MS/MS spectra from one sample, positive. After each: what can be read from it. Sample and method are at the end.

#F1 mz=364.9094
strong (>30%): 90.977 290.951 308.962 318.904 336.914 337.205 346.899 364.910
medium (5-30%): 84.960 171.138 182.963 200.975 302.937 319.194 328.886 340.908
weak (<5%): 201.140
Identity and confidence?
Likely inorganic or metal-containing ion. It comes off at 0.2 min.

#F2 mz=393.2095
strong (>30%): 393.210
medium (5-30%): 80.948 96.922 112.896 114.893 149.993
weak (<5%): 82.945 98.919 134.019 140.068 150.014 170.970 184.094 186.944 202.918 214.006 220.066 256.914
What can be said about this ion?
Best ion formula, uncertain: C16H34NaO9+. Another ion of the same compound would help confirm this. It comes off at 0.2 min.

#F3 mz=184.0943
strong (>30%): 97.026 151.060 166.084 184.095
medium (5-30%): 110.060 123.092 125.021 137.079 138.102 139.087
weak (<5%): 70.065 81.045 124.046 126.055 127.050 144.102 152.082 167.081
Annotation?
Ion C7H15NNaO3+, likely [M+Na]+ of C7H15NO3; structure open. Likely class: Carboxylic acids and derivatives. It comes off at 0.3 min.
Peak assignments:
- 184.095 = C7H15NNaO3+ precursor
- 166.084 = C7H13NNaO2+ (H2O lost)
- 144.102 = C7H14NO2+ (HNaO lost)
- 125.021 = C4H6NaO3+ (C3H9N lost)
- 110.060 = C6H8NO+ (CH7NaO2 lost)
- 97.026 = C3H6NaO2+ (C4H9NO lost)
- 70.065 = C4H8N+

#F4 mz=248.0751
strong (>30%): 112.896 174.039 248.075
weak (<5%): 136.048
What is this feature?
Tentatively Acyclovir, Nc1nc(O)c2ncn(COCCO)c2n1 (C8H11N5O3, [M+Na]+). Likely class: Imidazopyrimidines. It comes off at 0.3 min.
Peak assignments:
- 248.075 = C8H11N5NaO3+ precursor
- 174.039 = C5H5N5NaO+ (C3H6O2 lost)
- 136.048 = C4H7N3NaO+
Chance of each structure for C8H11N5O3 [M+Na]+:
- Acyclovir, Nc1nc(O)c2ncn(COCCO)c2n1 (65%)
- 2-amino-7-(2-hydroxyethoxymethyl)-1H-purin-6-one, Nc1nc2ncn(COCCO)c2c(=O)[nH]1 (4%)
- none of these (31%)

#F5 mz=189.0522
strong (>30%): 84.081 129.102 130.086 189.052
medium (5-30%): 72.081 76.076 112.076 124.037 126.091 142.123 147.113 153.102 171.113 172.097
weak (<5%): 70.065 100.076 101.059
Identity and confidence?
Fragments with one fitting formula: 84.081 C5H10N+, 72.081 C4H10N+. It comes off at 0.3 min.

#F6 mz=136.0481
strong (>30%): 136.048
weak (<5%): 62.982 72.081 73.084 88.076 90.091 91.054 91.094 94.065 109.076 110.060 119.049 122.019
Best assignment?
Ion formula C4H7N3NaO+; adduct and structure open. Another ion of the same compound would help confirm this. It comes off at 0.3 min.

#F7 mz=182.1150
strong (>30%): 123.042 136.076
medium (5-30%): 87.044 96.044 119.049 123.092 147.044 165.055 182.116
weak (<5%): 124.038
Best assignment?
Best ion formula, uncertain: C8H17NNaO2+. It comes off at 0.3 min.
Peak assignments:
- 182.116 = C8H17NNaO2+ precursor
- 123.042 = C5H8NaO2+ (C3H9N lost)
- 87.044 = C4H7O2+ (C4H10NNa lost)

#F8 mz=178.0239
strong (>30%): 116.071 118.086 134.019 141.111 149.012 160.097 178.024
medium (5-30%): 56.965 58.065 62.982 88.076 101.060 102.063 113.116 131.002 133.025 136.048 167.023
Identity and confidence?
Unassigned. It comes off at 0.3 min.

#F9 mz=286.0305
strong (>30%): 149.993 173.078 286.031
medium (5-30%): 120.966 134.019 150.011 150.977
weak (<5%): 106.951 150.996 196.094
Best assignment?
Best ion formula, uncertain: C8H10KN5NaO3+. Another ion of the same compound would help confirm this. It comes off at 0.3 min.
Peak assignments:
- 286.031 = C8H10KN5NaO3+ precursor
- 150.977 = C3H2KN3O2+•

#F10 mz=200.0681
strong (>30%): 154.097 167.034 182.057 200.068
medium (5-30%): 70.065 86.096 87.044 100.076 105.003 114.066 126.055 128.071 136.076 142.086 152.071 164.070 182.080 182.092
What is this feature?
Best ion formula, uncertain: C7H15KNO3+. Another ion of the same compound would help confirm this. It comes off at 0.3 min.

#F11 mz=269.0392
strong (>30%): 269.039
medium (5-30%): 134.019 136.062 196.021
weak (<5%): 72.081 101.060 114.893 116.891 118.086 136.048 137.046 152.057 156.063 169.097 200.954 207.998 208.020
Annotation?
No confident match or formula. It comes off at 0.3 min.

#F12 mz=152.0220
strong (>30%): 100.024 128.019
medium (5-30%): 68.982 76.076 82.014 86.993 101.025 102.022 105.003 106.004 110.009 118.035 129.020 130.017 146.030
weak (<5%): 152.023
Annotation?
Losses from the precursor: H2S to 118.035. It comes off at 0.3 min.

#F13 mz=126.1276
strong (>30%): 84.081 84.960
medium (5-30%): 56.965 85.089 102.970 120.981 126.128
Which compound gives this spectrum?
Ion formula C8H16N+; adduct and structure open. Some main peaks are unassigned, so the spectrum may be mixed. It comes off at 0.3 min.

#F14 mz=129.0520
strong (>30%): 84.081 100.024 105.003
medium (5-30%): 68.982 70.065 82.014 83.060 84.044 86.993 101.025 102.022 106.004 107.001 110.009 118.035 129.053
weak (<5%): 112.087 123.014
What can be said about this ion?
Fragments with one fitting formula: 84.044 C4H6NO+, 83.060 C4H7N2+. It comes off at 0.3 min.

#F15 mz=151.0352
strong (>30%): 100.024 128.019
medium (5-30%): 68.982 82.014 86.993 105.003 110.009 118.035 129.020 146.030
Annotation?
Probably not a sample metabolite as such: magnesium adduct ion, MgC5H7N2O2+. It comes off at 0.3 min.

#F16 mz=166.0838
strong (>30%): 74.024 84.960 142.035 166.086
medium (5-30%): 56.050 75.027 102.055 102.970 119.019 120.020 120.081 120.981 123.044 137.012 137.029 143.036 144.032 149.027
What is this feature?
Best ion formula, uncertain: C7H13NNaO2+. Another ion of the same compound would help confirm this. Some main peaks are unassigned, so the spectrum may be mixed. It comes off at 0.3 min.

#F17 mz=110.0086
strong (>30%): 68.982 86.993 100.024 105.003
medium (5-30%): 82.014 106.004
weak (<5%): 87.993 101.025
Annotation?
Probably not a sample metabolite as such: magnesium adduct ion, MgC3H4NO2+. It comes off at 0.3 min.

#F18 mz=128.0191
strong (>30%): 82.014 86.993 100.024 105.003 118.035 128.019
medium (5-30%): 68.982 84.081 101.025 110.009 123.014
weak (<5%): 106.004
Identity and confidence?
Probably not a sample metabolite as such: magnesium adduct ion, MgC3H6NO3+. It comes off at 0.3 min.

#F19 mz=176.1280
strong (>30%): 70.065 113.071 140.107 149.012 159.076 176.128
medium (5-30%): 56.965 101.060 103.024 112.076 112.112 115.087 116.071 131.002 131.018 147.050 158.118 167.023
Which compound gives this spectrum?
Ion formula C8H18NO3+; adduct and structure open. This scan alone may not settle the call. Some main peaks are unassigned, so the spectrum may be mixed. It comes off at 0.3 min.

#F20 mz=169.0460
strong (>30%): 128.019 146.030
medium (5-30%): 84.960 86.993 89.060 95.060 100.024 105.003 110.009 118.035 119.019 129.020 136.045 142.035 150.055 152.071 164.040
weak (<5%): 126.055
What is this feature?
Probably not a sample metabolite as such: magnesium adduct ion, MgC5H9N2O3+. It comes off at 0.3 min.

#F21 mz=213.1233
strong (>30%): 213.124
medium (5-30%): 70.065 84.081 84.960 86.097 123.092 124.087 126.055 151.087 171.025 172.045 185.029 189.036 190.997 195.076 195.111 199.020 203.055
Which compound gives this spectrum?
Best ion formula, uncertain: C10H17N2O3+. It comes off at 0.3 min.

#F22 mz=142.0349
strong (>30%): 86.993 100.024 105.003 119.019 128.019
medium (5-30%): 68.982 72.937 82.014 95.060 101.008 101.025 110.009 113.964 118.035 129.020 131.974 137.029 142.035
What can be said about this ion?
Losses from the precursor: CH4O to 110.009, C2H2O to 100.024, C2H4O2 to 82.014. It comes off at 0.3 min.

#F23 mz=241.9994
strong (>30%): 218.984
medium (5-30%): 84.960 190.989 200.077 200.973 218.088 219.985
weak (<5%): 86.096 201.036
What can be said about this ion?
Likely inorganic or metal-containing ion. This scan alone may not settle the call. It comes off at 0.3 min.

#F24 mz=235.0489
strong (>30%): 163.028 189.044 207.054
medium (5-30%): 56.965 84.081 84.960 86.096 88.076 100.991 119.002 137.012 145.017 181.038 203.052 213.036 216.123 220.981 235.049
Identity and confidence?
Likely metal adduct ion. It comes off at 0.3 min.

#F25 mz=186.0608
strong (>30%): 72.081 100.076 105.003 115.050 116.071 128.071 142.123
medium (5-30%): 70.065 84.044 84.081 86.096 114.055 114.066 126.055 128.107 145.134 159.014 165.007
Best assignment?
Fragments with one fitting formula: 116.071 C5H10NO2+. It comes off at 0.4 min.

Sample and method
Source: Homo sapiens
Acquired on: Q Exactive
Study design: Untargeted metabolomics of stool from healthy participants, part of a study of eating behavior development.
Sample: method: C18 RP-UHPLC, Q Exactive, positive mode; extract: ethanol-water (9:1); clinical group: healthy; material: stool
Study: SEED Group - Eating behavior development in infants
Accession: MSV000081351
